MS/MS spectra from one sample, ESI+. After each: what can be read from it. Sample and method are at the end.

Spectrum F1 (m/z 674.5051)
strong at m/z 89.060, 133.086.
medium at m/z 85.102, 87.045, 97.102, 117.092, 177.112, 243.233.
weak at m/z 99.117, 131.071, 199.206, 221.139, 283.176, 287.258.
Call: Fragment formulas: 133.086 C6H13O3+, 89.060 C4H9O2+. [M+NH4]+ of C33H68O12; a weak lead is CCCCCCCCCCCOCCOCCOCCOCCOCCOCCOCCOCCOCCOCCOCCO or something close to it. It comes off at 6.3 min.
Chance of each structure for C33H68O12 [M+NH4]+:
CCCCCCCCCCCOCCOCCOCCOCCOCCOCCOCCOCCOCCOCCOCCO (0.62)
other (0.38)

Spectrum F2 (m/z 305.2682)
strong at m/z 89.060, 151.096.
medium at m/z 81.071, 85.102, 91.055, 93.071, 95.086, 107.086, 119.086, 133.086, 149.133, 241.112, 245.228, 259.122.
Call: Fragment formulas: 151.096 C6H15O4+, 119.086 C9H11+, 107.086 C8H11+, 93.071 C7H9+, 91.055 C7H7+, 81.071 C6H9+. [M+H]+ of C17H36O4; a weak lead is 2-[2-(2-undecoxyethoxy)ethoxy]ethanol, CCCCCCCCCCCOCCOCCOCCO or something close to it. Likely class: Organooxygen compounds. It comes off at 6.4 min.
Chance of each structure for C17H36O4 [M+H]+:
2-[2-(2-undecoxyethoxy)ethoxy]ethanol, CCCCCCCCCCCOCCOCCOCCO (0.65)
2-[2-[2-(8-methyldecoxy)ethoxy]ethoxy]ethanol, CCC(C)CCCCCCCOCCOCCOCCO (0.03)
other (0.32)

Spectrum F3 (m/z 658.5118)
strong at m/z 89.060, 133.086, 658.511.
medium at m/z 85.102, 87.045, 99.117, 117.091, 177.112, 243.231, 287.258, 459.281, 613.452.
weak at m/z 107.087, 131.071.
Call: C33H72NO11+; most likely C33H68O11 as [M+NH4]+. No structure assigned. Likely class: Organooxygen compounds. It comes off at 6.3 min.
Chance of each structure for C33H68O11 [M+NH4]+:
C13-Alcohol-10-ethoxylate, CCCCCCCCCCCCCOCCOCCOCCOCCOCCOCCOCCOCCOCCOCCO (0.22)
CCCCCCCCCCCC(C)OCCOCCOCCOCCOCCOCCOCCOCCOCCOCCO (0.20)
CC(C)CCCCCCCCCCOCCOCCOCCOCCOCCOCCOCCOCCOCCOCCO (0.05)
other (0.53)

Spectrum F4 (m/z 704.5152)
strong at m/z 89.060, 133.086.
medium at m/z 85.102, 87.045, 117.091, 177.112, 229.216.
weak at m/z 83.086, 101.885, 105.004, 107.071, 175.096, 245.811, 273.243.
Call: Assigned ions: 177.112 C8H17O4+, 133.086 C6H13O3+, 89.060 C4H9O2+, 85.102 C6H13+. [M+NH4]+ of C34H70O13; a weak lead is CCCCCCCCCCOCCOCCOCCOCCOCCOCCOCCOCCOCCOCCOCCOCCO or something close to it. Likely class: Organooxygen compounds. It comes off at 6.0 min.
Chance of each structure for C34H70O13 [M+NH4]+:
CCCCCCCCCCOCCOCCOCCOCCOCCOCCOCCOCCOCCOCCOCCOCCO (0.54)
other (0.46)

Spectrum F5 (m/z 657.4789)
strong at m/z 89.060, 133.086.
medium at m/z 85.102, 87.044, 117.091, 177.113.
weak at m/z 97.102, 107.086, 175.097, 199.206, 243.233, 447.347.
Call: Assigned ions: 133.086 C6H13O3+, 89.060 C4H9O2+, 85.102 C6H13+. [M+H]+ of C33H68O12; a weak lead is CCCCCCCCCCCOCCOCCOCCOCCOCCOCCOCCOCCOCCOCCOCCO or something close to it. Likely class: Organooxygen compounds. It comes off at 6.3 min.
Chance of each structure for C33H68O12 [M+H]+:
CCCCCCCCCCCOCCOCCOCCOCCOCCOCCOCCOCCOCCOCCOCCO (0.51)
other (0.49)

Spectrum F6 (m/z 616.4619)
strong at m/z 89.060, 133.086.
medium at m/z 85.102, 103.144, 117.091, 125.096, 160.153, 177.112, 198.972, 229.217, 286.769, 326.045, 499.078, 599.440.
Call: Fragments: 133.086 C6H13O3+, 89.060 C4H9O2+. [M+NH4]+ of C30H62O11; a weak lead is CCCCCCCCCCOCCOCCOCCOCCOCCOCCOCCOCCOCCOCCO or something close to it. Likely class: Organooxygen compounds. It comes off at 6.1 min.
Chance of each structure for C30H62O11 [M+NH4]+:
CCCCCCCCCCOCCOCCOCCOCCOCCOCCOCCOCCOCCOCCO (0.59)
other (0.41)

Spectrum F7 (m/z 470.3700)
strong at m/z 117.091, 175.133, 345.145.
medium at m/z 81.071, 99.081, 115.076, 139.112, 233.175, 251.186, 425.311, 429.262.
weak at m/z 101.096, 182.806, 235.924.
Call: By mass alone: 139.112 C9H15O+, 117.091 C6H13O2+, 115.076 C6H11O2+, 99.081 C6H11O+, 81.071 C6H9+. It comes off at 4.5 min.

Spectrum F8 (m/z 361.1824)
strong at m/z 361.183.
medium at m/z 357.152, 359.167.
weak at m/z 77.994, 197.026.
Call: Tentative composition C22H22FN4+. It comes off at 7.6 min.

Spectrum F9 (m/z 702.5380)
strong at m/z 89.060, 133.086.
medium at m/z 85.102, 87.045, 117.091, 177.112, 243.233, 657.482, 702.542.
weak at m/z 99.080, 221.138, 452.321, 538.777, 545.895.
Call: Fragments: 133.086 C6H13O3+, 89.060 C4H9O2+. C35H76NO12+; most likely C35H72O12 as [M+NH4]+. No structure assigned. It comes off at 6.3 min.
Chance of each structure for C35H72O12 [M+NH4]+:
CCCCCCCCCCCCCOCCOCCOCCOCCOCCOCCOCCOCCOCCOCCOCCO (0.47)
CC(C)CCCCCCCCCCOCCOCCOCCOCCOCCOCCOCCOCCOCCOCCOCCO (0.04)
other (0.49)

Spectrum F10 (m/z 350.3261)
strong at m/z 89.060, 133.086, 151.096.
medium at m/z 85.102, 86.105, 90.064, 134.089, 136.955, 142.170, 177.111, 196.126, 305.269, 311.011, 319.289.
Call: Precursor loses C2H7N to 305.269. Main product ions: 305.269 C17H37O4+, 151.096 C6H15O4+. C19H44NO4+; most likely C19H40O4 as [M+NH4]+. No structure assigned. Likely class: Organooxygen compounds. It comes off at 6.4 min.
Chance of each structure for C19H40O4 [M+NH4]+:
2-[2-(2-tridecoxyethoxy)ethoxy]ethanol, CCCCCCCCCCCCCOCCOCCOCCO (0.45)
other (0.55)

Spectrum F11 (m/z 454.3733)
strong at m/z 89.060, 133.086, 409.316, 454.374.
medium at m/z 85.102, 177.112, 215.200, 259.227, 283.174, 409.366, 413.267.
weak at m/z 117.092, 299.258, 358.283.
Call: Precursor loses C2H7N to 409.316. By mass alone: 133.086 C6H13O3+, 89.060 C4H9O2+, 85.102 C6H13+. Possible markers: 133.086 (polyethylene glycol unit), 89.060 (polyethylene glycol unit). It comes off at 5.8 min.

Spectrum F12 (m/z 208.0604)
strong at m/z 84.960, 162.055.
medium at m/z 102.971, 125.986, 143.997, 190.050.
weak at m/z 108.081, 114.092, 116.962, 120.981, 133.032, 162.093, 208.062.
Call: Precursor loses CH2O2 to 162.055. Peaks explained: 190.050 C10H8NO3+, 162.055 C9H8NO2+. C10H10NO4+; most likely C10H9NO4 as [M+H]+. No structure assigned. Much of the strong signal is not assigned to this ion. It comes off at 0.4 min.

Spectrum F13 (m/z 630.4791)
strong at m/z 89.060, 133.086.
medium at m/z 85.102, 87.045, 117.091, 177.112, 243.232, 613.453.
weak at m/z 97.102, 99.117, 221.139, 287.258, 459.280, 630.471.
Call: Fragment formulas: 133.086 C6H13O3+, 89.060 C4H9O2+, 85.102 C6H13+. [M+NH4]+ of C31H64O11; a weak lead is CCCCCCCCCCCOCCOCCOCCOCCOCCOCCOCCOCCOCCOCCO or something close to it. It comes off at 6.3 min.
Chance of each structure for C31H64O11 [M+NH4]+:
CCCCCCCCCCCOCCOCCOCCOCCOCCOCCOCCOCCOCCOCCO (0.58)
other (0.42)

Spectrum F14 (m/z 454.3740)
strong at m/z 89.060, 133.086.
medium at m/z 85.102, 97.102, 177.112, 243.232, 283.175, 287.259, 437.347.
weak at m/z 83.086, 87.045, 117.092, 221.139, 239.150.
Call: Fragments: 437.347 C23H49O7+, 283.175 C12H27O7+, 177.112 C8H17O4+, 133.086 C6H13O3+, 89.060 C4H9O2+, 85.102 C6H13+. [M+NH4]+ of C23H48O7; a weak lead is CCCCCCCCCCCOCCOCCOCCOCCOCCOCCO or something close to it. Likely class: Organooxygen compounds. It comes off at 6.4 min.
Chance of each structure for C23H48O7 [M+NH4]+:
CCCCCCCCCCCOCCOCCOCCOCCOCCOCCO (0.66)
other (0.34)

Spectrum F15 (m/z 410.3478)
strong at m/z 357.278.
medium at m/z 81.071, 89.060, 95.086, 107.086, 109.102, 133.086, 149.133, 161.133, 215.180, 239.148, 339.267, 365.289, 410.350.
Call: By mass alone: 149.133 C11H17+, 133.086 C6H13O3+, 109.102 C8H13+, 89.060 C4H9O2+, 81.071 C6H9+. Possible markers: 133.086 (polyethylene glycol unit), 89.060 (polyethylene glycol unit). It comes off at 5.8 min.

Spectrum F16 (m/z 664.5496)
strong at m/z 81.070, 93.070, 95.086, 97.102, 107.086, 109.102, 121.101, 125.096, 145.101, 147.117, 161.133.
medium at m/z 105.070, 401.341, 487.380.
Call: By mass alone: 125.096 C8H13O+, 109.102 C8H13+, 95.086 C7H11+, 93.070 C7H9+, 81.070 C6H9+. Tentative formulas, best first: C40H74NO6+ 0.85. Top candidate: [M+NH4]+ of C40H70O6. It comes off at 8.9 min.

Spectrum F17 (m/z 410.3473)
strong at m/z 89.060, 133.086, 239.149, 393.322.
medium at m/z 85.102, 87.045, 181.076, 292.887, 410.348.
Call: Precursor loses NH3 to 393.322. Main product ions: 393.322 C21H45O6+, 239.149 C10H23O6+, 85.102 C6H13+. [M+NH4]+ of C21H44O6; a weak lead is 2-[2-[2-[2-(2-undecoxyethoxy)ethoxy]ethoxy]ethoxy]ethanol, CCCCCCCCCCCOCCOCCOCCOCCOCCO or something close to it. Likely class: Organooxygen compounds. It comes off at 6.4 min.
Chance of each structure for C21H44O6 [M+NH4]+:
2-[2-[2-[2-(2-undecoxyethoxy)ethoxy]ethoxy]ethoxy]ethanol, CCCCCCCCCCCOCCOCCOCCOCCOCCO (0.65)
CC(C)CCCCCCCCOCCOCCOCCOCCOCCO (0.05)
other (0.30)

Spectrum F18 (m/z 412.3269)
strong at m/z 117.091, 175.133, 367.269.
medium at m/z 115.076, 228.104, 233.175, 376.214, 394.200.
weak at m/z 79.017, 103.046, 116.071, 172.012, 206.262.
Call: Precursor loses C2H7N to 367.269. Peaks explained: 367.269 C18H39O7+, 175.133 C9H19O3+, 117.091 C6H13O2+, 115.076 C6H11O2+. Tentative composition C20H46NO7+. It comes off at 4.1 min.
Chance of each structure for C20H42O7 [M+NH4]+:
CCOCC(C)OCC(C)OCC(C)OCC(C)OCC(C)OCC(C)O (0.32)
CCOC(C)COC(C)COC(C)COC(C)COC(C)COC(C)CO (0.15)
other (0.53)

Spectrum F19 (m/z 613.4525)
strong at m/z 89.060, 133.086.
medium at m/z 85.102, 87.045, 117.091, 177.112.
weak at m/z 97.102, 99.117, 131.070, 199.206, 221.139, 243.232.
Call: Main product ions: 133.086 C6H13O3+, 89.060 C4H9O2+, 85.102 C6H13+. [M+H]+ of C31H64O11; a weak lead is CCCCCCCCCCCOCCOCCOCCOCCOCCOCCOCCOCCOCCOCCO or something close to it. It comes off at 6.3 min.
Chance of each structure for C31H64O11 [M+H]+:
CCCCCCCCCCCOCCOCCOCCOCCOCCOCCOCCOCCOCCOCCO (0.56)
other (0.44)

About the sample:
Source: Mus musculus
MS platform: Q Exactive
This injection: method: C18 reverse phase, ESI positive, Q Exactive, microflow; health: healthy; time: day 75; treatment: iron-supplemented diet (0.6% Fe); material: feces; diet phase: returned to normal diet; extract: methanol-water (4:1)
Project: 09182020 Mouse diet study microflow
